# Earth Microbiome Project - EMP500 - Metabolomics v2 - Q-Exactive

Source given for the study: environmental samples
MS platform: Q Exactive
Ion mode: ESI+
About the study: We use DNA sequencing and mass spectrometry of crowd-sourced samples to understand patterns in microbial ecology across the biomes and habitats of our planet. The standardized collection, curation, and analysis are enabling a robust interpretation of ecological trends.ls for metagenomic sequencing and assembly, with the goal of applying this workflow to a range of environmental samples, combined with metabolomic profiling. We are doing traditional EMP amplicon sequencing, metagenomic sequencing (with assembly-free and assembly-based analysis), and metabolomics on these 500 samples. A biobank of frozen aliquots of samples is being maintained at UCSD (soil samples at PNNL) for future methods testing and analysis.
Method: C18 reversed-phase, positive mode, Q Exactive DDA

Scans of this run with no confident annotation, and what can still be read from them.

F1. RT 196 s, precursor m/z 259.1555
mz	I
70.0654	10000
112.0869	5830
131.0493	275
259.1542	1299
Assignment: Ion C14H19N4O+, likely [M+H]+ of C14H18N4O; structure open. (p = 0.89).
Peak formulas, by exact mass: 70.0654: C4H8N+; 112.0869: C5H10N3+; 259.1542: C14H19N4O+ precursor

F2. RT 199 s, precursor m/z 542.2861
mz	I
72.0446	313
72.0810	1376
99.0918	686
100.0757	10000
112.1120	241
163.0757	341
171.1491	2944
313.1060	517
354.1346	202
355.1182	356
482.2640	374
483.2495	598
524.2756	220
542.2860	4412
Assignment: Ion C29H40N3O7+, likely [M+H]+ of C29H39N3O7; structure open. (p = 0.86).
Peak formulas, by exact mass: 72.0810: C4H10N+; 99.0918: C5H11N2+; 100.0757: C5H10NO+; 171.1491: C9H19N2O+; 483.2495: C27H35N2O6+ loss of C2H5NO; 542.2860: C29H40N3O7+ precursor

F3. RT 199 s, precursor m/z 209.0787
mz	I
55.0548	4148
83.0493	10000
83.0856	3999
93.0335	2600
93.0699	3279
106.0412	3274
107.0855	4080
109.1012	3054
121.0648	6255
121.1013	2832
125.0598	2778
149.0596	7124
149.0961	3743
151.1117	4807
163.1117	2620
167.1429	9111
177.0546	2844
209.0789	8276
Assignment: Ion formula probably C9H14NaO4+. May be an in-source fragment. (p = 0.84).
Peak formulas, by exact mass: 55.0548: C4H7+; 83.0493: C5H7O+; 83.0856: C6H11+; 93.0335: C6H5O+; 93.0699: C7H9+; 106.0412: C7H6O+•; 107.0855: C8H11+; 121.0648: C8H9O+ loss of CH5NaO3; 125.0598: C7H9O2+ loss of C2H5NaO2; 149.0596: C9H9O2+ loss of H5NaO2; 209.0789: C9H14NaO4+ precursor

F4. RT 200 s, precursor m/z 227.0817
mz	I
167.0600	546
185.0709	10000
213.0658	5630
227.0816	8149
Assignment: [M+H]+ of C13H10N2O2; best candidate, uncertain: methyl 9H-pyrido[3,4-b]indole-3-carboxylate, COC(=O)c1cc2c(cn1)[nH]c1ccccc12. (p = 0.63).
Peak formulas, by exact mass: 167.0600: C11H7N2+ loss of C2H4O2; 185.0709: C11H9N2O+ loss of C2H2O; 213.0658: C12H9N2O2+ loss of CH2; 227.0816: C13H11N2O2+ precursor
Ranked candidates for C13H10N2O2 [M+H]+: methyl 9H-pyrido[3,4-b]indole-3-carboxylate, COC(=O)c1cc2c(cn1)[nH]c1ccccc12 63%; COC(=O)c1nccc2c1[nH]c1ccccc12 12%; none of these 25%

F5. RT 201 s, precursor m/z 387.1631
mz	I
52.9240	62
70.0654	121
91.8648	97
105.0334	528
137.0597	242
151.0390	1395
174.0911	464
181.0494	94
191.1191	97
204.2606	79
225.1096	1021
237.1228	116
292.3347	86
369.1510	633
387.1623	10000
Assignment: Ion C16H28NaO9+, likely [M+Na]+ of C16H28O9; structure open. (p = 0.88).
Peak formulas, by exact mass: 105.0334: C7H5O+; 137.0597: C8H9O2+; 151.0390: C8H7O3+; 181.0494: C9H9O4+; 225.1096: C10H18NaO4+; 369.1510: C16H26NaO8+ loss of H2O; 387.1623: C16H28NaO9+ precursor

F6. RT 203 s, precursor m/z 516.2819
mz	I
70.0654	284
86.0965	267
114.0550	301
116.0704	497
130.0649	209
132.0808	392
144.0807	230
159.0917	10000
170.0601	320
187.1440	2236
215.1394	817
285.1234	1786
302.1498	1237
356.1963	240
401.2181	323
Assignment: Ion C26H38N5O6+, likely [M+H]+ of C26H37N5O6; structure open. (p = 0.84).
Peak formulas, by exact mass: 116.0704: C5H10NO2+; 159.0917: C10H11N2+; 187.1440: C9H19N2O2+; 215.1394: C10H19N2O3+; 285.1234: C16H17N2O3+; 302.1498: C16H20N3O3+

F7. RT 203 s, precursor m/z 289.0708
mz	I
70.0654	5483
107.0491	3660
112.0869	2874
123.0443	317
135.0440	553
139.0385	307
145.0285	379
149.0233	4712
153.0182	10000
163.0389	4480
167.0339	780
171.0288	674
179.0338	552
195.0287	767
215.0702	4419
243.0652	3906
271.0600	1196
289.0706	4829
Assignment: Losses from the precursor: H2O to 271.0600, CH2O2 to 243.0652, C2H2O3 to 215.0702. Fragments with one fitting formula: 171.0288 C7H7O5+, 112.0869 C5H10N3+, 107.0491 C7H7O+, 70.0654 C4H8N+. No formula scored well. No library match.

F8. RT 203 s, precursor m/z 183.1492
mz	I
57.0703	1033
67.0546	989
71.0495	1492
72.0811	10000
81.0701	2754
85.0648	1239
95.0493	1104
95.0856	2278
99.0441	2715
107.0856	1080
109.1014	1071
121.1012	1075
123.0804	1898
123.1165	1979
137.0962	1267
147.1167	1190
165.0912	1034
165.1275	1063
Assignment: Ion C10H19N2O+, likely [M+H]+ of C10H18N2O; structure open. (p = 0.78).
Peak formulas, by exact mass: 57.0703: C4H9+; 67.0546: C5H7+; 71.0495: C4H7O+; 72.0811: C4H10N+; 81.0701: C6H9+; 85.0648: C5H9O+ loss of C5H10N2; 95.0493: C6H7O+ loss of C4H12N2; 95.0856: C7H11+ loss of C3H8N2O; 107.0856: C8H11+ loss of C2H8N2O; 109.1014: C8H13+ loss of C2H6N2O; 121.1012: C9H13+ loss of CH6N2O; 123.0804: C8H11O+ loss of C2H8N2; 123.1165: C9H15+ loss of CH4N2O; 137.0962: C9H13O+ loss of CH6N2

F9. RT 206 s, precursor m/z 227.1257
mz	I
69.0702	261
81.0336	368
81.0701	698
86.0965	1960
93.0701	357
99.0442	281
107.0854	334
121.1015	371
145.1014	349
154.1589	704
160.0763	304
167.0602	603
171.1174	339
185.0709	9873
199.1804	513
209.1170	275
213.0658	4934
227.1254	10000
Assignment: Fragments with one fitting formula: 86.0965 C5H12N+. No formula scored well. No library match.

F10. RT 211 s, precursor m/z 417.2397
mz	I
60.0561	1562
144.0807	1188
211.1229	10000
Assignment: Ion C24H29N6O+, likely [M+H]+ of C24H28N6O; structure open. (p = 0.72).
Peak formulas, by exact mass: 144.0807: C10H10N+; 211.1229: C14H15N2+

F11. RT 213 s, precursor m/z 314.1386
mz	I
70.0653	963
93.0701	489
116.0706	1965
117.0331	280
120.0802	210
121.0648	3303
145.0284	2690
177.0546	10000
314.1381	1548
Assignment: Likely feruloyltyramine, COc1cc(C=CC(=O)NCCc2ccc(O)cc2)ccc1O (C18H19NO4, [M+H]+). (p = 0.90).
Peak formulas, by exact mass: 70.0653: C4H8N+; 93.0701: C7H9+; 116.0706: C5H10NO2+; 121.0648: C8H9O+ from *CCc1ccc(O)cc1; 145.0284: C9H5O2+; 177.0546: C10H9O3+ feruloyl acylium; 314.1381: C18H20NO4+ precursor
Ranked candidates for C18H19NO4 [M+H]+: feruloyltyramine, COc1cc(C=CC(=O)NCCc2ccc(O)cc2)ccc1O 90%; none of these 10%

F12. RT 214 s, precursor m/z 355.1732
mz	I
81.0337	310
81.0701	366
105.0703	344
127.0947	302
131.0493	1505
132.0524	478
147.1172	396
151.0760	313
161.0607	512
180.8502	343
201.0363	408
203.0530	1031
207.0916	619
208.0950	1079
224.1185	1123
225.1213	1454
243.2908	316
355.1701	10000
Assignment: Fragments with one fitting formula: 147.1172 C11H15+, 105.0703 C8H9+, 81.0701 C6H9+, 81.0337 C5H5O+. No formula scored well. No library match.

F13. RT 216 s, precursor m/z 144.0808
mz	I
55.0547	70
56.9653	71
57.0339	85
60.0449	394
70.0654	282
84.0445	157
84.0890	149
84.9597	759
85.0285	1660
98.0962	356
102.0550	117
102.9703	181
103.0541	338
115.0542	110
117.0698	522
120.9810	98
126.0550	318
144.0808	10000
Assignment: Ion formula probably C10H10N+. This spectrum alone may not be enough to confirm it.

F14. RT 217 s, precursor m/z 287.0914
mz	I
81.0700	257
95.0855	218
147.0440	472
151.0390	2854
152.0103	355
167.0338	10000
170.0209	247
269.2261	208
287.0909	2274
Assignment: [M+H]+ of C16H14O5; a weak lead is Sakuranetin, COc1cc(O)c2c(c1)OC(c1ccc(O)cc1)CC2=O or something close to it. (p = 0.57).
Peak formulas, by exact mass: 147.0440: C9H7O2+; 151.0390: C8H7O3+; 167.0338: C8H7O4+; 287.0909: C16H15O5+ precursor

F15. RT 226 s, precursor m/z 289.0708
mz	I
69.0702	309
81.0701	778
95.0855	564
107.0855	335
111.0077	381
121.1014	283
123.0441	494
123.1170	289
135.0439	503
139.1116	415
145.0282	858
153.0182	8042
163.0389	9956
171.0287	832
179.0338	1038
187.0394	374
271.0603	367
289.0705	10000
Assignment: Likely Eriodictyol, O=C1CC(c2ccc(O)c(O)c2)Oc2cc(O)cc(O)c21 or a close isomer (C15H12O6, [M+H]+). Likely class: Linear 1,3-diarylpropanoids. (p = 0.87).
Peak formulas, by exact mass: 123.0441: C7H7O2+; 135.0439: C8H7O2+; 145.0282: C9H5O2+; 153.0182: C7H5O4+; 163.0389: C9H7O3+; 171.0287: C7H7O5+; 179.0338: C9H7O4+; 289.0705: C15H13O6+ precursor
Ranked candidates for C15H12O6 [M+H]+: Eriodictyol, O=C1CC(c2ccc(O)c(O)c2)Oc2cc(O)cc(O)c21 46%; 2',3,4,4',6'-pentahydroxychalcone, O=C(C=Cc1ccc(O)c(O)c1)c1c(O)cc(O)cc1O 22%; none of these 32%
